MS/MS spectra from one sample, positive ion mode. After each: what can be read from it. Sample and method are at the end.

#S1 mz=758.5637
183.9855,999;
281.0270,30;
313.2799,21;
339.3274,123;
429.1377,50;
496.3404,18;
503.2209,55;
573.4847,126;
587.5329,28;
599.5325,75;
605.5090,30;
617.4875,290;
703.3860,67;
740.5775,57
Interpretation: Ion formula probably C42H81NO8P+. A better scan would help confirm this. Much of the strong signal is not assigned to this ion. RT 2494 s.

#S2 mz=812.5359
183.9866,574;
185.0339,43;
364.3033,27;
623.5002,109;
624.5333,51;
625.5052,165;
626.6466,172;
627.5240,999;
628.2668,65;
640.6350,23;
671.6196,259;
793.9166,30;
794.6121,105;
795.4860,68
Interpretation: Likely the lipid PS 38:4 (C44H78NO10P, [M+H]+). RT 2496 s.
Peak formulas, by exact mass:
  623.5002 C41H67O4+ (C3H12NO6P lost)
  624.5333 C41H70NO3+ (C3H9O7P lost)

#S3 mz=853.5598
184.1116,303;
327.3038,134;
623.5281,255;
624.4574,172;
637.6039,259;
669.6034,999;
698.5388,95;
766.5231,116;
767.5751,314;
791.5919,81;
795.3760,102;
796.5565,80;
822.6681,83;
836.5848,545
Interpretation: Ion formula probably C46H82N2O10P+. Another ion of the same compound would help confirm this. RT 2500 s.

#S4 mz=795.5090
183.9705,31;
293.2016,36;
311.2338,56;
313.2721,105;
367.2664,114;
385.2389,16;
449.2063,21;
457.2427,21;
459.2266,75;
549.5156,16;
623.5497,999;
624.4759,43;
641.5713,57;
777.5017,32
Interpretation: Ion formula C44H76O10P+; adduct and structure open. A better scan would help confirm this. RT 2500 s.

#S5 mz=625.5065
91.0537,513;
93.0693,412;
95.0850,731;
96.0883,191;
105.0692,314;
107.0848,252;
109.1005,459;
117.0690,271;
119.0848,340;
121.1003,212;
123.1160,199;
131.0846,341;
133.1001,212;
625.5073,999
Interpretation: Low-mass fragments fit 133.1001 C10H13+, 131.0846 C10H11+, 123.1160 C9H15+, 121.1003 C9H13+, 119.0848 C9H11+, 117.0690 C9H9+, 109.1005 C8H13+, 107.0848 C8H11+, 105.0692 C8H9+, 95.0850 C7H11+, 93.0693 C7H9+, 91.0537 C7H7+. No confident formula. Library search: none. RT 2501 s.

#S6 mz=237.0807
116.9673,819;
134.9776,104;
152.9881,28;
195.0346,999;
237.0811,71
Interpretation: Probably not a sample metabolite as such: calcium adduct ion, CaC8H21O3S+. RT 2502 s.

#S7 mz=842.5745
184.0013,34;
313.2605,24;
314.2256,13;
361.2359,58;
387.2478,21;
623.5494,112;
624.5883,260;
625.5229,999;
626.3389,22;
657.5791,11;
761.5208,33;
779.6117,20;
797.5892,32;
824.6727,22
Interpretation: Tentatively the lipid PS 40:4 (C46H82NO10P, [M+H]+). The selected precursor is its M+2 isotope peak. RT 2505 s.

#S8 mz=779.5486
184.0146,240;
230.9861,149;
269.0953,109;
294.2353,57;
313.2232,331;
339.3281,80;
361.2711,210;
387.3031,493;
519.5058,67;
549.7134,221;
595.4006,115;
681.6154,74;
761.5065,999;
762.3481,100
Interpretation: Ion formula probably C40H80N2O10P+. A better scan would help confirm this. RT 2507 s.

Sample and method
Organism or sample type: Mus musculus
Strain: C57BL/6J
Method: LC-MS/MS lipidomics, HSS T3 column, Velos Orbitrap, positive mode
Material: lung
Study: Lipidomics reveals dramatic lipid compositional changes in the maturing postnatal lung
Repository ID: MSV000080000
